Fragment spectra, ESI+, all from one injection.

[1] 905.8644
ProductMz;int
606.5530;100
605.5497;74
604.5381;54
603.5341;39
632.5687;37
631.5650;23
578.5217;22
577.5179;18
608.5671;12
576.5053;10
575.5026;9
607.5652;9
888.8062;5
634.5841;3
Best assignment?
Ion formula probably C57H113N2O5+. Another ion of the same compound would help confirm this. tR 10.9 min.

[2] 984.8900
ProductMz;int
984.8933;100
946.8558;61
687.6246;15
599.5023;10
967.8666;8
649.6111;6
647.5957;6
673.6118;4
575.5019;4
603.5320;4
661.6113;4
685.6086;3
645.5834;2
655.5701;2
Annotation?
Ion formula probably C63H118NO6+. tR 11.3 min.

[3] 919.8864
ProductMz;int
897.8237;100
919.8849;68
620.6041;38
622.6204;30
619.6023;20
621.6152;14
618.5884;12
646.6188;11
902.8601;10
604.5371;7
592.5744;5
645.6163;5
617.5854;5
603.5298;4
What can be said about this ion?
Ion formula probably C59H116NO5+. What was isolated is the M+1 isotope of that ion. tR 11.6 min.

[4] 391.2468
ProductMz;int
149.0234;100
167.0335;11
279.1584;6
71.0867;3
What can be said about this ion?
Formula candidates: C23H35O5+ (87% of fragment height). If right, neutral C23H34O5, [M+H]+. If C23H35O5+: main product ions: 279.1584 C16H23O4+, 167.0335 C8H7O4+, 149.0234 C8H5O3+. tR 12.5 min.

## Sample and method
Source: Mus musculus
Material: plasma
Time: 10 months
Treatment: maternal Western diet plus BPA
Data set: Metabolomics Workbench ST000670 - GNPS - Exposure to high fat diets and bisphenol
